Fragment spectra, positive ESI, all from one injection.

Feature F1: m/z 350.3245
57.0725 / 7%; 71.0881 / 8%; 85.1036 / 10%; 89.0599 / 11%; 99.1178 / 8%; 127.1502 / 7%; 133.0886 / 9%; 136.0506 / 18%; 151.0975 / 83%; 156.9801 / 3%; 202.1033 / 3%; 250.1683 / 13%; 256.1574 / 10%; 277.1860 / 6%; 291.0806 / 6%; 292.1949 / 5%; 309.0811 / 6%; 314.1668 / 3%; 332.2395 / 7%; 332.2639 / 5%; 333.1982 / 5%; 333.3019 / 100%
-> Best ion formula, uncertain: C19H44NO4+. Confidence 0.77. tR 22.0 min.
Assigned peaks: 99.1178: C7H15+; 127.1502: C9H19+; 151.0975: C6H15O4+; 333.3019: C19H41O4+ (loss of NH3)
Possible structures for C19H40O4 [M+NH4]+ (probability): 0.17 2-[2-(2-tridecoxyethoxy)ethoxy]ethanol, CCCCCCCCCCCCCOCCOCCOCCO; 0.05 2-[2-[2-(11-methyldodecoxy)ethoxy]ethoxy]ethanol, CC(C)CCCCCCCCCCOCCOCCOCCO; 0.78 something else

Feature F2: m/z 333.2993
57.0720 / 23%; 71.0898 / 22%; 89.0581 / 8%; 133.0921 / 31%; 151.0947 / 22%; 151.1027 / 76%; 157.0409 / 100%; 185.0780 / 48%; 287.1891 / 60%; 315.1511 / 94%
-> Best ion formula, uncertain: C19H41O4+. A better scan would help confirm this. tR 22.0 min.

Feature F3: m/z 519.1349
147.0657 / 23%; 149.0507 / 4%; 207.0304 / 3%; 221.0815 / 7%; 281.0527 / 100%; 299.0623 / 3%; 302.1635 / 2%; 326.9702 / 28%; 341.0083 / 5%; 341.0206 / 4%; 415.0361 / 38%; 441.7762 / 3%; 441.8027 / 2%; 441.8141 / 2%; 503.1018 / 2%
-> Likely siloxane background ion. Confidence 0.95. tR 22.1 min.

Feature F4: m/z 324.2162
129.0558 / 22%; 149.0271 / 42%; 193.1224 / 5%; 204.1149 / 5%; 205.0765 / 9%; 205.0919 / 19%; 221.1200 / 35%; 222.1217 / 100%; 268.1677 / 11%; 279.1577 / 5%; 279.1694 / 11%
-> Composition C18H30NO4+; not identified further. A better scan would help confirm this. tR 22.1 min.

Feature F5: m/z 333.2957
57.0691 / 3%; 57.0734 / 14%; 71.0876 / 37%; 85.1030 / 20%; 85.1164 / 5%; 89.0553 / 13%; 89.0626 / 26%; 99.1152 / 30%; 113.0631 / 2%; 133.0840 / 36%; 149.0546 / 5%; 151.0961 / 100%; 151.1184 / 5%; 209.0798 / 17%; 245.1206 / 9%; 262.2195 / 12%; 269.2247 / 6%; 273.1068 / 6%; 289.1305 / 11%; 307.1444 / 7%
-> Best ion formula, uncertain: C19H41O4+. A better scan would help confirm this. tR 22.1 min.

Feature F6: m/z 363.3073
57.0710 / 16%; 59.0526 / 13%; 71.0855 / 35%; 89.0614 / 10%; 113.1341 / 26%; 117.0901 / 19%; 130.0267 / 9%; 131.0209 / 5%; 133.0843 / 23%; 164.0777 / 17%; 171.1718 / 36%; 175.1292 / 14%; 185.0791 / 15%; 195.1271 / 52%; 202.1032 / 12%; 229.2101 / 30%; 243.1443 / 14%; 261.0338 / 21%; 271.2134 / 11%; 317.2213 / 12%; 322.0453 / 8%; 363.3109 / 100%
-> Best ion formula, uncertain: C20H43O5+. A better scan would help confirm this. tR 22.1 min.

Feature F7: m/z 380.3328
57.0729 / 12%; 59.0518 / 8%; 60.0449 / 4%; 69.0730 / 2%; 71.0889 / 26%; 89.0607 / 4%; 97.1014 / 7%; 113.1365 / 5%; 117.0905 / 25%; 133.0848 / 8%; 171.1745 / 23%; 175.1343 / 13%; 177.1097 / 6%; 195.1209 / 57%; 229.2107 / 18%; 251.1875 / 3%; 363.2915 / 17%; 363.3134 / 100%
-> Likely 3,6,9,12-Tetraoxatetracosan-1-ol, CCCCCCCCCCCCOCCOCCOCCOCCO or a close isomer (C20H42O5, [M+NH4]+). Confidence 0.81. tR 22.1 min.
Assigned peaks: 97.1014: C7H13+; 117.0905: C6H13O2+; 171.1745: C11H23O+; 175.1343: C9H19O3+; 363.3134: C20H43O5+ (loss of NH3)
Possible structures for C20H42O5 [M+NH4]+ (probability): 0.81 3,6,9,12-Tetraoxatetracosan-1-ol, CCCCCCCCCCCCOCCOCCOCCOCCO; 0.19 something else

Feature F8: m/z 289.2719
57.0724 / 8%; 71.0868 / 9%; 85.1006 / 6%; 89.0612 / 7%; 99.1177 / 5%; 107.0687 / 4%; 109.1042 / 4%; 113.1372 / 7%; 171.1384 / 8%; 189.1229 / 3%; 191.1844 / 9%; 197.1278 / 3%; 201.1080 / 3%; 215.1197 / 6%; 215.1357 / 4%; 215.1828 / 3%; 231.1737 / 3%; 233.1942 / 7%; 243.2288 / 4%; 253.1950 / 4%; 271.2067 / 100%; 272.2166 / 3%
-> Best ion formula, uncertain: C17H37O3+. Another ion of the same compound would help confirm this. tR 22.2 min.

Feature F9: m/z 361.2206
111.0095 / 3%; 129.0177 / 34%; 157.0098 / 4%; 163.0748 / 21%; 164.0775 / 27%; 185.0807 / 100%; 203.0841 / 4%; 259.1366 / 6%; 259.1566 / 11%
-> [M+H]+ of C18H32O7; best candidate, uncertain: Tributyl citrate, CCCCOC(=O)CC(O)(CC(=O)OCCCC)C(=O)OCCCC. Likely class: Carboxylic acids and derivatives. Confidence 0.69. tR 22.2 min.
Assigned peaks: 129.0177: C5H5O4+; 163.0748: C10H11O2+; 185.0807: C9H13O4+; 259.1366: C16H19O3+; 259.1566: C13H23O5+
Possible structures for C18H32O7 [M+H]+ (probability): 0.69 Tributyl citrate, CCCCOC(=O)CC(O)(CC(=O)OCCCC)C(=O)OCCCC; 0.31 something else

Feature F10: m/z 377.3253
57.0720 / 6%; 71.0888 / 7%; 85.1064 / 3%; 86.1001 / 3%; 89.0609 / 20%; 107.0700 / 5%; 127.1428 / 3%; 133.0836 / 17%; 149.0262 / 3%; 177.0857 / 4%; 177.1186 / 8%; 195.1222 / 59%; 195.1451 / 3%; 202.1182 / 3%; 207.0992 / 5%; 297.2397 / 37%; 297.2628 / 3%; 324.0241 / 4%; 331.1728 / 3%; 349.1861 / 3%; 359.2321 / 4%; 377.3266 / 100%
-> Best ion formula, uncertain: C21H45O5+. A better scan would help confirm this. Confidence 0.78. tR 22.2 min.
Assigned peaks: 107.0700: C4H11O3+; 195.1222: C8H19O5+; 377.3266: C21H45O5+ precursor
Possible structures for C21H44O5 [M+H]+ (probability): 0.32 2-[2-[2-(2-tridecoxyethoxy)ethoxy]ethoxy]ethanol, CCCCCCCCCCCCCOCCOCCOCCOCCO; 0.68 something else

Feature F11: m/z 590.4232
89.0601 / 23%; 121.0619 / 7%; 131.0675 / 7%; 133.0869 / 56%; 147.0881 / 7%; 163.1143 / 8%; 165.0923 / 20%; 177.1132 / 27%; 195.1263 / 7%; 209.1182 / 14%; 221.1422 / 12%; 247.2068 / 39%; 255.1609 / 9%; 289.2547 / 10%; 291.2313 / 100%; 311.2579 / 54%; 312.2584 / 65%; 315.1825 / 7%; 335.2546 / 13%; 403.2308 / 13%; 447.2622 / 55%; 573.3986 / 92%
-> [M+NH4]+ of C31H56O9; a weak lead is CCCCCCCCCc1ccc(OCCOCCOCCOCCOCCOCCOCCOCCO)cc1 or something close to it. Confidence 0.52. tR 22.4 min.
Assigned peaks: 165.0923: C10H13O2+; 209.1182: C12H17O3+; 247.2068: C17H27O+; 255.1609: C14H23O4+; 289.2547: C20H33O+; 291.2313: C19H31O2+; 311.2579: C19H35O3+; 315.1825: C16H27O6+; 403.2308: C20H35O8+; 447.2622: C22H39O9+; 573.3986: C31H57O9+ (loss of NH3)
Possible structures for C31H56O9 [M+NH4]+ (probability): 0.43 CCCCCCCCCc1ccc(OCCOCCOCCOCCOCCOCCOCCOCCO)cc1; 0.11 CCCCCCC(C)(C)c1ccc(OCCOCCOCCOCCOCCOCCOCCOCCO)cc1; 0.04 CCCCC(CCCC)c1ccc(OCCOCCOCCOCCOCCOCCOCCOCCO)cc1; 0.04 CCC(C)CCC(CC)c1ccc(OCCOCCOCCOCCOCCOCCOCCOCCO)cc1; 0.38 something else

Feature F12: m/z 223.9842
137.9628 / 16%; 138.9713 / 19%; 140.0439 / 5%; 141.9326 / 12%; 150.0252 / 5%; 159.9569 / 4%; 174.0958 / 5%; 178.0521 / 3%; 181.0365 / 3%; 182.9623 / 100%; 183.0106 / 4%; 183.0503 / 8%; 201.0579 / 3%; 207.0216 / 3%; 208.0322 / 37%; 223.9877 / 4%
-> Likely inorganic or metal-containing ion. Confidence 0.80. tR 22.4 min.

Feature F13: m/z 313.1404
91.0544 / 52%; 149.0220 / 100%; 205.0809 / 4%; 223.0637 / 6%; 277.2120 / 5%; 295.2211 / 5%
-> Composition C19H21O4+; not identified further. A better scan would help confirm this. tR 22.4 min.

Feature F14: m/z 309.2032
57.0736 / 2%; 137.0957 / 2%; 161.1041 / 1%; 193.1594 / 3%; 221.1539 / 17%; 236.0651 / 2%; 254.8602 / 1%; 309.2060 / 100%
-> [M+Na]+ of C16H30O4; best candidate, uncertain: 2,2,4-Trimethyl-1,3-pentadienol diisobutyrate, CC(C)C(=O)OCC(C)(C)C(OC(=O)C(C)C)C(C)C. A better scan would help confirm this. Confidence 0.55. tR 22.5 min.
Assigned peaks: 193.1594: C13H21O+; 309.2060: C16H30NaO4+ precursor
Possible structures for C16H30O4 [M+Na]+ (probability): 0.55 2,2,4-Trimethyl-1,3-pentadienol diisobutyrate, CC(C)C(=O)OCC(C)(C)C(OC(=O)C(C)C)C(C)C; 0.08 2,4,4-trimethylpentane-1,3-diyl bis(2-methylpropanoate), CC(C)C(=O)OCC(C)C(OC(=O)C(C)C)C(C)(C)C; 0.37 something else

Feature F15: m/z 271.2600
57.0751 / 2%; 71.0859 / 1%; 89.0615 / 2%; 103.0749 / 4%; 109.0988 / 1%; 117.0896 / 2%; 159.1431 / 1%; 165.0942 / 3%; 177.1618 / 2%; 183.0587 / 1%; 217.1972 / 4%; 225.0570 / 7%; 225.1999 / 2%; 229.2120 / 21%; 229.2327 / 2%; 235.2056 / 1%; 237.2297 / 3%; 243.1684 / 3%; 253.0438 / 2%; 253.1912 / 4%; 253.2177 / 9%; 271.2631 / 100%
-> Best ion formula, uncertain: C17H35O2+. A better scan would help confirm this. tR 22.5 min.

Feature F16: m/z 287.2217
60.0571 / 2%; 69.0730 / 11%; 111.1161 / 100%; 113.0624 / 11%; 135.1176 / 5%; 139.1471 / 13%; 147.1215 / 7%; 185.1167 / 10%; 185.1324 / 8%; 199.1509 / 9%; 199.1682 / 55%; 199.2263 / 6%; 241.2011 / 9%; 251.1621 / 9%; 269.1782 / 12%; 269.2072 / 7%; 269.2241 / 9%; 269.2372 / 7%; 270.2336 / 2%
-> [M+H]+ of C16H30O4; best candidate, uncertain: 2,2,4-Trimethyl-1,3-pentadienol diisobutyrate, CC(C)C(=O)OCC(C)(C)C(OC(=O)C(C)C)C(C)C. Confidence 0.64. tR 22.5 min.
Assigned peaks: 111.1161: C8H15+; 135.1176: C10H15+; 139.1471: C10H19+; 185.1167: C10H17O3+; 185.1324: C14H17+; 199.1509: C15H19+ (loss of CH12O4); 199.1682: C12H23O2+ (loss of C4H8O2)
Possible structures for C16H30O4 [M+H]+ (probability): 0.64 2,2,4-Trimethyl-1,3-pentadienol diisobutyrate, CC(C)C(=O)OCC(C)(C)C(OC(=O)C(C)C)C(C)C; 0.06 2,4,4-trimethylpentane-1,3-diyl bis(2-methylpropanoate), CC(C)C(=O)OCC(C)C(OC(=O)C(C)C)C(C)(C)C; 0.04 (3-butanoyloxy-2,2,4-trimethylpentyl) butanoate, CCCC(=O)OCC(C)(C)C(OC(=O)CCC)C(C)C; 0.26 something else

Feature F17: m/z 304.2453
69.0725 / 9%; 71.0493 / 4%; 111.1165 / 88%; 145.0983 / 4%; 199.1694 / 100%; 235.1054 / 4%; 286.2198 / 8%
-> Likely 2,2,4-Trimethyl-1,3-pentadienol diisobutyrate, CC(C)C(=O)OCC(C)(C)C(OC(=O)C(C)C)C(C)C (C16H30O4, [M+NH4]+). Confidence 0.86. tR 22.5 min.
Assigned peaks: 111.1165: C8H15+; 199.1694: C12H23O2+
Possible structures for C16H30O4 [M+NH4]+ (probability): 0.86 2,2,4-Trimethyl-1,3-pentadienol diisobutyrate, CC(C)C(=O)OCC(C)(C)C(OC(=O)C(C)C)C(C)C; 0.14 something else

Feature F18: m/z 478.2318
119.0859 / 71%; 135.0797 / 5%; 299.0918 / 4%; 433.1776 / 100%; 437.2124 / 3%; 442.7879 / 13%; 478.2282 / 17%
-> Precursor loses C2H7N to 433.1776. Formula candidates: C25H37NO6P+, score 0.14. tR 22.6 min.

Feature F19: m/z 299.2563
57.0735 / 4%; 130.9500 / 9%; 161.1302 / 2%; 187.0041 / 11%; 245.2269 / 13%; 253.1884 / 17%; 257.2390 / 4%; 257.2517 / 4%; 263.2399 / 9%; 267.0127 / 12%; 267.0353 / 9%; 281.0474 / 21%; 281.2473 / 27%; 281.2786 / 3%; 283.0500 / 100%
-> Likely formula C18H34O3 ([M+H]+, ion C18H35O3+). Some main peaks are unassigned, so the spectrum may be mixed. tR 22.7 min.

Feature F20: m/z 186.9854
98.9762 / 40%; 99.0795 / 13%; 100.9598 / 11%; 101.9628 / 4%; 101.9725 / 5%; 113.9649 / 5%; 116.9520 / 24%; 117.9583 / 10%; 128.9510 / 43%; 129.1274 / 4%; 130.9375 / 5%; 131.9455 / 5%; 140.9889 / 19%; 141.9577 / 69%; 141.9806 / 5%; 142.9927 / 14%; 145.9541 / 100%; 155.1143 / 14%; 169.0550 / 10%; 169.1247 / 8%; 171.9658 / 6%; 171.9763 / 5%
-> Likely inorganic or metal-containing ion. Confidence 0.80. tR 22.7 min.

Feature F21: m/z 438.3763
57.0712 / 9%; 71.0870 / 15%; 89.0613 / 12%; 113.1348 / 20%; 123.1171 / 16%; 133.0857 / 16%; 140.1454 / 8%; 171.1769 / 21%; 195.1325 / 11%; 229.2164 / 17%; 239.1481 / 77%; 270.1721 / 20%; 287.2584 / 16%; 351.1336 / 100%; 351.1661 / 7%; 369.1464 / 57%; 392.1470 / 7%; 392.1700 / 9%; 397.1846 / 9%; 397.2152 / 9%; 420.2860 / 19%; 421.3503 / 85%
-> Best ion formula, uncertain: C23H52NO6+. Another ion of the same compound would help confirm this. tR 22.7 min.

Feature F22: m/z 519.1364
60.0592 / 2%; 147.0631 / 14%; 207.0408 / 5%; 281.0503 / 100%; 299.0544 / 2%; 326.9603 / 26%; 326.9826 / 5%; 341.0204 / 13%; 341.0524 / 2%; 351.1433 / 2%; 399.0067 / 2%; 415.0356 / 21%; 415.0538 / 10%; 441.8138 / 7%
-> Likely siloxane background ion. Confidence 0.95. tR 22.8 min.

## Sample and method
MS platform: TripleTOF 5600
Run details: material: culture medium; run type: medium control; treatment: 1 M NaCl (optimal); method: TripleTOF 5600+ positive, Phenyl-Hexyl nanoLC
Title: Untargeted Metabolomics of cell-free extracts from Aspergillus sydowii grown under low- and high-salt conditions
